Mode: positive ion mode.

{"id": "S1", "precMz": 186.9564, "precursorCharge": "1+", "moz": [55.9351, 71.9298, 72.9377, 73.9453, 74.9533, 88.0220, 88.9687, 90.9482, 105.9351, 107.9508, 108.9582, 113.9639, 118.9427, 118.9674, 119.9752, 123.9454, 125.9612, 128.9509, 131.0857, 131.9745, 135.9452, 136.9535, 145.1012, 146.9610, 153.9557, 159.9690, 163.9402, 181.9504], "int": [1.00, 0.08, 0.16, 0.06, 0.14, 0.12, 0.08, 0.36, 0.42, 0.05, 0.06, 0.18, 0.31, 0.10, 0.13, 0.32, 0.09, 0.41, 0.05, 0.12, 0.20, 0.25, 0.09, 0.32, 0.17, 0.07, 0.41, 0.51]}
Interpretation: Likely inorganic or metal-containing ion. RT = 9.3 min

{"id": "S2", "precMz": 301.1800, "precursorCharge": "1+", "moz": [50.9558, 99.9081, 133.0645, 159.1169, 173.0962, 185.0955, 199.1115, 255.1739, 301.1798], "int": [0.04, 0.04, 0.07, 0.07, 1.00, 0.10, 0.16, 0.14, 0.46], "ann": ["", "", "C9H9O+", "C12H15+", "C12H13O+", "", "C14H15O+", "", "C19H25O3+ (precursor)"]}
Interpretation: [M+H]+ of C19H24O3; best candidate, uncertain: Angustanoic acid G, CC(=O)c1ccc2c(c1)CCC1C(C)(C(=O)O)CCCC21C. RT = 9.4 min.
Possible structures for C19H24O3 [M+H]+ (probability): 0.64 Angustanoic acid G, CC(=O)c1ccc2c(c1)CCC1C(C)(C(=O)O)CCCC21C; 0.03 COC(=O)C1(C)CCCC2(C)c3cc(C)ccc3C(=O)CC12; 0.33 not listed

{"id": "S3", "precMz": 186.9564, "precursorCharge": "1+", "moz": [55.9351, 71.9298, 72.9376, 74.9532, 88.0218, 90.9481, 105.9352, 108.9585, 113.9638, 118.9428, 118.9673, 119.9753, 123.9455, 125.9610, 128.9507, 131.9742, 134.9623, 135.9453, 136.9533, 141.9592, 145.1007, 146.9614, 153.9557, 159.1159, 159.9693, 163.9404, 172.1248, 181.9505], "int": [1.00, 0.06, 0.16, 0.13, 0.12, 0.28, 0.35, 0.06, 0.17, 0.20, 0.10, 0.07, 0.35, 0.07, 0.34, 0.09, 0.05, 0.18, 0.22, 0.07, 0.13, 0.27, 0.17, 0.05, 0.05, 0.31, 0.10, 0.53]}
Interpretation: Likely inorganic or metal-containing ion. RT = 9.4 min

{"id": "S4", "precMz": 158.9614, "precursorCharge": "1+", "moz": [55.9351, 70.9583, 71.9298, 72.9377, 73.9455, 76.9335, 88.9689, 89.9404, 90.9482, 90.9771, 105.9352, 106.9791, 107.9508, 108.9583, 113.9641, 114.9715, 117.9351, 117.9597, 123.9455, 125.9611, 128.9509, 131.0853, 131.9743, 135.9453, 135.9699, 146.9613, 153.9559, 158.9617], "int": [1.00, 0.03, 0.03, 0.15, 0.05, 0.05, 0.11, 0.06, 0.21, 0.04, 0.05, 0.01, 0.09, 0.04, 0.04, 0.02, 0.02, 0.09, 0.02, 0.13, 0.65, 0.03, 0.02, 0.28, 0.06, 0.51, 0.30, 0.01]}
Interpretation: Likely inorganic or metal-containing ion. RT = 9.5 min

{"id": "S5", "precMz": 267.2106, "precursorCharge": "1+", "moz": [55.0549, 57.0706, 69.0705, 81.0703, 95.0860, 98.9845, 116.9954, 131.0859, 141.0700, 143.0854, 147.1169, 155.0470, 155.0855, 157.1015, 169.1012, 171.1166, 173.1323, 181.1016, 183.1167, 185.1322, 187.1481, 197.1324, 209.1318, 211.1481, 224.1561, 225.1638, 249.0515, 267.2105], "int": [0.01, 0.05, 0.03, 0.02, 0.06, 1.00, 0.02, 0.02, 0.01, 0.02, 0.02, 0.01, 0.05, 0.02, 0.36, 0.03, 0.03, 0.01, 0.09, 0.05, 0.02, 0.10, 0.01, 0.47, 0.02, 0.19, 0.02, 0.17], "ann": ["", "C4H9+", "", "", "C7H11+", "", "", "", "", "", "", "", "C12H11+", "", "C13H13+", "", "", "", "C14H15+", "C14H17+", "", "C15H17+", "", "C16H19+", "", "C17H21+", "", "C20H27+ (precursor)"]}
Interpretation: Composition C20H27+; not identified further. RT = 9.8 min

{"id": "S6", "precMz": 174.1278, "precursorCharge": "1+", "moz": [106.0654, 112.9367, 118.0655, 132.0809, 144.0806, 145.0882, 146.0965, 151.0242, 158.0962, 159.1035, 169.0350, 174.1278], "int": [0.02, 0.01, 0.10, 0.23, 0.04, 0.05, 0.09, 0.02, 0.03, 0.06, 0.04, 1.00], "ann": ["C7H8N+", "", "C8H8N+", "C9H10N+", "C10H10N+", "C10H11N+•", "C10H12N+", "", "C11H12N+", "", "", "C12H16N+ (precursor)"]}
Interpretation: [M+H]+ of C12H15N; probably 2,2,4-Trimethyl-1,2-dihydroquinoline, CC1=CC(C)(C)Nc2ccccc21 or a near isomer. RT = 10.1 min.
Possible structures for C12H15N [M+H]+ (probability): 0.43 2,2,4-Trimethyl-1,2-dihydroquinoline, CC1=CC(C)(C)Nc2ccccc21; 0.57 not listed

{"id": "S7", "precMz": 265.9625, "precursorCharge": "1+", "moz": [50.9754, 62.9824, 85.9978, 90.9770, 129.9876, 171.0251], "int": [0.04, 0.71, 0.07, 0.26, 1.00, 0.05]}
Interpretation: Likely inorganic or metal-containing ion. RT = 10.2 min

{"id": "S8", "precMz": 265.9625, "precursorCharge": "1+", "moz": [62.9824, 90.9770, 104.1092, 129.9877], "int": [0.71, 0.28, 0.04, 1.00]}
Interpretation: Likely inorganic or metal-containing ion. RT = 10.3 min

{"id": "S9", "precMz": 688.5208, "precursorCharge": "1+", "moz": [61.9806, 87.0447, 89.0602, 131.0709, 133.0860, 177.1120, 197.0082, 217.0199, 217.0451, 303.3408, 367.6773, 531.0237], "int": [0.06, 0.13, 1.00, 0.05, 0.40, 0.09, 0.06, 0.11, 0.43, 0.08, 0.06, 0.05], "ann": ["", "C4H7O2+", "C4H9O2+", "C6H11O3+", "C6H13O3+", "C8H17O4+", "C8H5O6+", "C4H9O10+", "", "", "", ""]}
Interpretation: [M+NH4]+ of C34H70O12; a weak lead is CCCCCCCCCCCCOCCOCCOCCOCCOCCOCCOCCOCCOCCOCCOCCO or something close to it. Likely class: Organooxygen compounds. RT = 10.3 min.
Possible structures for C34H70O12 [M+NH4]+ (probability): 0.64 CCCCCCCCCCCCOCCOCCOCCOCCOCCOCCOCCOCCOCCOCCOCCO; 0.36 not listed

{"id": "S10", "precMz": 600.4684, "precursorCharge": "1+", "moz": [73.0652, 78.9562, 80.1046, 87.0448, 89.0602, 91.0940, 131.0706, 133.0860, 177.1124, 220.2190, 229.1819, 255.8589, 415.2562, 462.0532, 525.6163], "int": [0.02, 0.01, 0.01, 0.06, 1.00, 0.01, 0.01, 0.50, 0.12, 0.05, 0.01, 0.01, 0.03, 0.01, 0.01], "ann": ["", "", "", "C4H7O2+", "C4H9O2+", "", "", "C6H13O3+", "C8H17O4+", "", "", "", "", "", ""]}
Interpretation: [M+NH4]+ of C30H62O10; probably Polidocanol, CCCCCCCCCCCCOCCOCCOCCOCCOCCOCCOCCOCCOCCO or a near isomer. Likely class: Organooxygen compounds. RT = 10.3 min.
Possible structures for C30H62O10 [M+NH4]+ (probability): 0.85 Polidocanol, CCCCCCCCCCCCOCCOCCOCCOCCOCCOCCOCCOCCOCCO; 0.15 not listed

{"id": "S11", "precMz": 174.1278, "precursorCharge": "1+", "moz": [57.0706, 106.0653, 118.0653, 131.0734, 132.0808, 134.0966, 144.0808, 145.0888, 146.0968, 158.0961, 159.1044, 166.1117, 169.0349, 174.1278], "int": [0.02, 0.02, 0.10, 0.01, 0.24, 0.01, 0.03, 0.06, 0.04, 0.02, 0.08, 0.02, 0.02, 1.00], "ann": ["C4H9+", "C7H8N+", "C8H8N+", "", "C9H10N+", "C9H12N+", "C10H10N+", "C10H11N+•", "C10H12N+", "C11H12N+", "C11H13N+•", "", "", "C12H16N+ (precursor)"]}
Interpretation: [M+H]+ of C12H15N; probably 2,2,4-Trimethyl-1,2-dihydroquinoline, CC1=CC(C)(C)Nc2ccccc21 or a near isomer. RT = 10.3 min.
Possible structures for C12H15N [M+H]+ (probability): 0.43 2,2,4-Trimethyl-1,2-dihydroquinoline, CC1=CC(C)(C)Nc2ccccc21; 0.57 not listed

{"id": "S12", "precMz": 556.4423, "precursorCharge": "1+", "moz": [57.0706, 71.0861, 73.0654, 80.9484, 87.0446, 89.0602, 90.9770, 107.0706, 130.0864, 133.0860, 158.9641, 177.1121, 216.9234, 219.8080, 219.8299, 226.9527, 283.1769, 371.2260], "int": [0.01, 0.01, 0.01, 0.03, 0.03, 1.00, 0.04, 0.03, 0.01, 0.51, 0.02, 0.10, 0.02, 0.01, 0.02, 0.01, 0.01, 0.03], "ann": ["", "", "", "", "", "C4H9O2+", "", "", "", "C6H13O3+", "", "C8H17O4+", "", "", "", "", "", ""]}
Interpretation: [M+NH4]+ of C28H58O9; probably Octaethylene glycol monododecyl ether, CCCCCCCCCCCCOCCOCCOCCOCCOCCOCCOCCOCCO or a near isomer. Likely class: Organooxygen compounds. RT = 10.3 min.
Possible structures for C28H58O9 [M+NH4]+ (probability): 0.73 Octaethylene glycol monododecyl ether, CCCCCCCCCCCCOCCOCCOCCOCCOCCOCCOCCOCCO; 0.27 not listed

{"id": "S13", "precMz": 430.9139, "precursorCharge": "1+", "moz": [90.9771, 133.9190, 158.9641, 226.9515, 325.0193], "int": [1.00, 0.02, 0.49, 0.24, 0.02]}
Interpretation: Likely salt cluster ion: C6H6O12Na7+. RT = 10.4 min

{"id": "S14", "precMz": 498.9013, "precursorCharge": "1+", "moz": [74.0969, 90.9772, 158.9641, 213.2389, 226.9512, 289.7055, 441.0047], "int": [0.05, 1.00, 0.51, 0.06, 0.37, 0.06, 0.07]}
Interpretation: Likely salt cluster ion: C7H3O10F6Na6+. RT = 10.4 min

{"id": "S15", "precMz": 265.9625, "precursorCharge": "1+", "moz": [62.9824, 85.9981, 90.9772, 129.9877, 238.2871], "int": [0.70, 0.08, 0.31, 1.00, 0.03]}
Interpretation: Likely inorganic or metal-containing ion. RT = 10.4 min

{"id": "S16", "precMz": 468.3897, "precursorCharge": "1+", "moz": [57.0705, 71.0862, 87.0445, 89.0602, 107.0707, 130.0863, 133.0860, 177.1121, 195.1229, 217.8724, 239.1485, 283.1754], "int": [0.02, 0.01, 0.02, 1.00, 0.02, 0.01, 0.46, 0.09, 0.03, 0.02, 0.02, 0.13], "ann": ["", "", "", "", "", "", "", "", "", "", "", "C12H27O7+"]}
Interpretation: Ion C24H54NO7+, likely [M+NH4]+ of C24H50O7; structure open. Likely class: Organooxygen compounds. RT = 10.4 min.
Possible structures for C24H50O7 [M+NH4]+ (probability): 0.15 Hexaethylene glycol monododecyl ether, CCCCCCCCCCCCOCCOCCOCCOCCOCCOCCO; 0.05 CCCCCCCCCCC(C)OCCOCCOCCOCCOCCOCCO (in silico); 0.04 CCCCCCCC(CCCC)OCCOCCOCCOCCOCCOCCO; 0.76 not listed

{"id": "S17", "precMz": 424.3633, "precursorCharge": "1+", "moz": [57.0706, 58.9119, 74.0973, 89.0602, 107.0705, 133.0860, 151.0965, 177.1121, 195.1233, 239.1491, 396.9676], "int": [0.02, 0.01, 0.02, 1.00, 0.03, 0.46, 0.03, 0.05, 0.03, 0.23, 0.02], "ann": ["", "", "", "", "", "", "", "", "", "C10H23O6+", ""]}
Interpretation: [M+NH4]+ of C22H46O6; probably Laureth-5, CCCCCCCCCCCCOCCOCCOCCOCCOCCO or a near isomer. Likely class: Organooxygen compounds. RT = 10.4 min.
Possible structures for C22H46O6 [M+NH4]+ (probability): 0.49 Laureth-5, CCCCCCCCCCCCOCCOCCOCCOCCOCCO; 0.17 CCCCCCCCCCC(C)OCCOCCOCCOCCOCCO; 0.09 CCCCCCCCCC(CC)OCCOCCOCCOCCOCCO; 0.04 CCCCCCCC(CCCC)OCCOCCOCCOCCOCCO; 0.21 not listed

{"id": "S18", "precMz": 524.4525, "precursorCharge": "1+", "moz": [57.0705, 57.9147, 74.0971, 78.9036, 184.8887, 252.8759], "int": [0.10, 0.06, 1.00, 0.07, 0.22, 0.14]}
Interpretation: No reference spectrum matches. No formula scored well. By mass alone: 74.0971 C4H12N+, 57.0705 C4H9+. RT = 10.4 min

{"id": "S19", "precMz": 380.3369, "precursorCharge": "1+", "moz": [57.0705, 71.0866, 74.0973, 89.0602, 107.0704, 133.0860, 151.0965, 177.1120, 184.8879, 195.1228], "int": [0.03, 0.02, 0.02, 1.00, 0.06, 0.47, 0.05, 0.08, 0.02, 0.44], "ann": ["", "", "", "", "C4H11O3+", "", "C6H15O4+", "", "", "C8H19O5+"]}
Interpretation: [M+NH4]+ of C20H42O5; a weak lead is 3,6,9,12-Tetraoxatetracosan-1-ol, CCCCCCCCCCCCOCCOCCOCCOCCO or something close to it. Likely class: Organooxygen compounds. RT = 10.4 min.
Possible structures for C20H42O5 [M+NH4]+ (probability): 0.69 3,6,9,12-Tetraoxatetracosan-1-ol, CCCCCCCCCCCCOCCOCCOCCOCCO; 0.09 2-[2-[2-(2-dodecan-2-yloxyethoxy)ethoxy]ethoxy]ethanol, CCCCCCCCCCC(C)OCCOCCOCCOCCO; 0.06 2-[2-[2-(2-dodecan-3-yloxyethoxy)ethoxy]ethoxy]ethanol, CCCCCCCCCC(CC)OCCOCCOCCOCCO; 0.16 not listed

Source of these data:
Acquired on: Q Exactive HF
Run type: blank
Title: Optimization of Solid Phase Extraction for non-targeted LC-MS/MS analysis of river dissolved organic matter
